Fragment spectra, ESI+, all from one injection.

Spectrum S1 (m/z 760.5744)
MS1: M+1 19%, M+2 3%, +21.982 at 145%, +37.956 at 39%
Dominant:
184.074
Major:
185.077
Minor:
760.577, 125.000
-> Tentatively the lipid PC 34:2 (C42H80NO8P, [M+H]+). What was isolated is the M+2 isotope of that ion. Confidence 0.50. RT 943 s. Energy setting: 15.

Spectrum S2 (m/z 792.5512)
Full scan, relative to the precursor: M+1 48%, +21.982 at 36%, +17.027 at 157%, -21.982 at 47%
Dominant:
184.074 [C5H15NO4P+], 651.534
Major:
652.536
Minor:
735.437, 792.552 [C45H79NO8P+ (precursor)], 733.412, 737.450, 735.418, 609.476, 185.076, 125.000 [C2H6O4P+], 653.535, 734.419, 611.455
Trace:
736.441, 736.426, 671.500, 733.432, 146.984
-> Best ion formula, uncertain: C45H79NO8P+. This spectrum alone may not be enough to confirm it. Confidence 0.61. RT 862 s. Energy setting: 15.

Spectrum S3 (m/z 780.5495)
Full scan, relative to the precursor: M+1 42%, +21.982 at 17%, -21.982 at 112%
Dominant:
184.074, 780.550 [C42H80NNaO8P+ (precursor)]
Major:
597.484, 721.475 [C39H71NaO8P+]
Minor:
598.487, 575.503, 722.479, 125.000, 146.982 [C2H5NaO4P+], 185.077, 576.505
Trace:
596.474, 599.494
-> Best ion formula, uncertain: C42H80NNaO8P+. Class: Glycerophospholipids. Confidence 0.62. RT 942 s. Energy setting: 15.

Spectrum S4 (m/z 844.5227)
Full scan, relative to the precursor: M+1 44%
Dominant:
844.522 [C46H80KNO8P+ (precursor)], 785.449 [C43H71KO8P+]
Major:
778.534, 786.452 [C42H70KNO8P+], 787.458 [C42H71KNO8P+•], 595.467, 719.459 [C43H69KO4P+]
Minor:
780.549, 661.456, 779.545, 779.527, 788.459, 596.473, 146.983
Trace:
597.482, 721.479, 184.073, 720.465, 662.469, 573.490, 574.491, 465.238, 623.498, 662.454
-> Probably PC 38:6, C46H80NO8P, as [M+K]+. Another ion of the same compound would help confirm this. Confidence 0.88. RT 931 s. Energy setting: 15.

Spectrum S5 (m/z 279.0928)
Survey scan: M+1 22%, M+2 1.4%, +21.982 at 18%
Dominant:
201.047 [C12H10OP+], 279.093 [C18H16OP+ (precursor)]
Major:
173.052, 202.052
Minor:
171.036, 183.034, 202.045
Trace:
174.055, 172.038
-> [M+H]+ of C18H15OP, probably Triphenylphosphine oxide, O=P(c1ccccc1)(c1ccccc1)c1ccccc1. Class: Benzene and substituted derivatives. This scan alone may not settle the call. Confidence 0.78. RT 987 s. Energy setting: 15.
Chance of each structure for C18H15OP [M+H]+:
  Triphenylphosphine oxide, O=P(c1ccccc1)(c1ccccc1)c1ccccc1: 0.78
  something else: 0.22

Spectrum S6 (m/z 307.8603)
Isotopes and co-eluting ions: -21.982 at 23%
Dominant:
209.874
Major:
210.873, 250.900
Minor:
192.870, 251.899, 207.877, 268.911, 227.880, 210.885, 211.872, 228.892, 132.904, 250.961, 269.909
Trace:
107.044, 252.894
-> Reads as inorganic or metal-containing ion. Confidence 0.80. RT 1024 s. Energy setting: 15.

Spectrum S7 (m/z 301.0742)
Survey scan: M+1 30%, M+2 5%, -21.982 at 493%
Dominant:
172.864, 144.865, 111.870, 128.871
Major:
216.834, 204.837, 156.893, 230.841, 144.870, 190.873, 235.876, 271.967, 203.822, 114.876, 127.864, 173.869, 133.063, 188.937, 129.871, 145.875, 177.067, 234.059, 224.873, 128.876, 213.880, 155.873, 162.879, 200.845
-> The ion is C18H15NaOP+. Another ion of the same compound would help confirm this. Much of the strong signal is not assigned to this ion. RT 986 s. Energy setting: 15.

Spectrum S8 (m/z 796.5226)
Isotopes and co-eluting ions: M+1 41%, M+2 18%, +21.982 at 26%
Dominant:
796.523 [C42H80KNO8P+ (precursor)], 737.450 [C39H71KO8P+]
Major:
738.452 [C38H70KNO8P+]
Minor:
739.448, 575.505 [C37H67O4+], 162.957 [C2H5KO4P+]
Trace:
184.075 [C12H10NO+], 613.456, 736.440, 739.469
-> Tentatively the lipid PC 34:2 (C42H80NO8P, [M+K]+). Another ion of the same compound would help confirm this. Confidence 0.58. RT 946 s. Energy setting: 15.

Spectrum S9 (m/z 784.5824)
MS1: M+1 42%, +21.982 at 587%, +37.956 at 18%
Dominant:
184.074 [C5H15NO4P+]
Major:
784.582 [C44H83NO8P+ (precursor)]
Minor:
125.000 [C2H6O4P+], 185.077
-> C44H83NO8P+; most likely C44H82NO8P as [M+H]+. No structure assigned. Class: Glycerophospholipids. Confidence 0.86. RT 862 s. Energy setting: 15.

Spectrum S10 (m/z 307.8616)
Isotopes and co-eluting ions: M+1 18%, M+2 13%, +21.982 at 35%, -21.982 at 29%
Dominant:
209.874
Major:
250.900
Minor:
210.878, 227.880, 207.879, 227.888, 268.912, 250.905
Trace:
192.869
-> Reads as inorganic or metal-containing ion. Confidence 0.80. RT 1005 s. Energy setting: 15.

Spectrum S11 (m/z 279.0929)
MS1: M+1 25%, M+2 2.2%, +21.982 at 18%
Dominant:
201.046 [C12H10OP+]
Major:
279.095 [C18H16OP+ (precursor)], 173.053
Minor:
202.051, 171.036, 128.063, 129.070, 133.020
Trace:
168.001, 123.002, 107.002
-> [M+H]+ of C18H15OP; best candidate, uncertain: Triphenylphosphine oxide, O=P(c1ccccc1)(c1ccccc1)c1ccccc1. Class: Benzene and substituted derivatives. Confidence 0.69. RT 1004 s. Energy setting: 15.
Chance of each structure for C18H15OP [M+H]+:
  Triphenylphosphine oxide, O=P(c1ccccc1)(c1ccccc1)c1ccccc1: 0.69
  something else: 0.31

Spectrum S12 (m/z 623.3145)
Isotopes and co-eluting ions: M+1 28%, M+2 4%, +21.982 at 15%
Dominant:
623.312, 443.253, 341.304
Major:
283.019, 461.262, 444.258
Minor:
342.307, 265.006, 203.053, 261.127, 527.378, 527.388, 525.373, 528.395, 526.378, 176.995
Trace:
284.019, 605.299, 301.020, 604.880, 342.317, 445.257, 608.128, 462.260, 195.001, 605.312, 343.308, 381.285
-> Neutral losses: C6H10O5 to 461.262, C6H12O6 to 443.253. Formula: undetermined. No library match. RT 947 s. Energy setting: 15.

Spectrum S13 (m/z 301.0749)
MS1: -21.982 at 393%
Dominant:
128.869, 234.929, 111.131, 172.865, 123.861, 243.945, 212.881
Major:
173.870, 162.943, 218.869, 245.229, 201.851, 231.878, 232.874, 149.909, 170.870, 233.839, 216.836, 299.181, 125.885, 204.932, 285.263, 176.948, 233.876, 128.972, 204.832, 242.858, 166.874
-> The ion is C18H15NaOP+. Another ion of the same compound would help confirm this. Much of the strong signal is not assigned to this ion. RT 1016 s. Energy setting: 15.

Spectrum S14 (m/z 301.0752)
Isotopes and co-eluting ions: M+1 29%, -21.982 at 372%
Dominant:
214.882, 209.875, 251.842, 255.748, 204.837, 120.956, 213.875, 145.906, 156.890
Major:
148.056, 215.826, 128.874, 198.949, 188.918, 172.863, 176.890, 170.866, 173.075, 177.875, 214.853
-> The ion is C18H15NaOP+. Another ion of the same compound would help confirm this. Much of the strong signal is not assigned to this ion. RT 1035 s. Energy setting: 15.

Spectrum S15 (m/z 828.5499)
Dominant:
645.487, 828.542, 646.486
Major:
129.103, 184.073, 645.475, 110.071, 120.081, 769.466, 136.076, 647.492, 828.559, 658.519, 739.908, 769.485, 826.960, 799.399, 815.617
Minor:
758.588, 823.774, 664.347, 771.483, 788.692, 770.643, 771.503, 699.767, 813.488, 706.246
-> Formula: undetermined. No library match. The spectrum may be mixed. RT 952 s. Energy setting: 15.

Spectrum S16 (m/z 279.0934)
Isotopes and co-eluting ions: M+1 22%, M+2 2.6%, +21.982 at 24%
Dominant:
201.046 [C12H10OP+], 201.050
Major:
279.093 [C18H16OP+ (precursor)]
Minor:
202.054, 173.054, 171.037, 154.080, 183.034, 173.048, 214.869, 153.070, 202.047, 174.052, 205.156
Trace:
172.867, 219.883, 263.860
-> C18H16OP+; most likely C18H15OP as [M+H]+. No structure assigned. Class: Benzene and substituted derivatives. This scan alone may not settle the call. Confidence 0.93. RT 1023 s. Energy setting: 15.
Chance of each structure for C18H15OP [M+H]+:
  Triphenylphosphine oxide, O=P(c1ccccc1)(c1ccccc1)c1ccccc1: 0.10
  something else: 0.90

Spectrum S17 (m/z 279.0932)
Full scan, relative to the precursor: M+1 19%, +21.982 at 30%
Dominant:
201.047 [C12H10OP+]
Major:
279.092 [C18H16OP+ (precursor)], 173.050
Minor:
183.039, 171.038, 128.062, 171.033, 202.053, 202.048, 172.864, 129.071, 170.865
Trace:
134.022, 174.146
-> [M+H]+ of C18H15OP; best candidate, uncertain: Triphenylphosphine oxide, O=P(c1ccccc1)(c1ccccc1)c1ccccc1. Class: Benzene and substituted derivatives. This scan alone may not settle the call. Confidence 0.58. RT 952 s. Energy setting: 15.
Chance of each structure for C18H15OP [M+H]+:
  Triphenylphosphine oxide, O=P(c1ccccc1)(c1ccccc1)c1ccccc1: 0.58
  something else: 0.42

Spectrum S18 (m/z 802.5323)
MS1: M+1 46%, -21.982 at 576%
Dominant:
802.535 [C44H78NNaO8P+ (precursor)], 619.468, 743.461 [C41H69NaO8P+]
Major:
620.472, 621.482, 744.464, 184.074
Minor:
745.474, 146.982 [C2H5NaO4P+], 313.272, 597.486, 745.462, 622.481, 745.491, 622.496
Trace:
746.471 [C40H70NNaO8P+], 487.219, 599.500, 478.330, 746.487
-> The ion is C44H78NNaO8P+. Class: Glycerophospholipids. Confidence 0.94. RT 943 s. Energy setting: 15.

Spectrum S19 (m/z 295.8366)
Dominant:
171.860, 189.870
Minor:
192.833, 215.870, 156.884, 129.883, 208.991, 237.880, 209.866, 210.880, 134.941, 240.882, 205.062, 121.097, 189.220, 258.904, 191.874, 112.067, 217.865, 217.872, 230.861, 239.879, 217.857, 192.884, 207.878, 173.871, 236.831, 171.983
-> Formula: undetermined. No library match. The spectrum may be mixed. RT 1009 s. Energy setting: 15.

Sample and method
Instrument: Waters SYNAPT G2-S
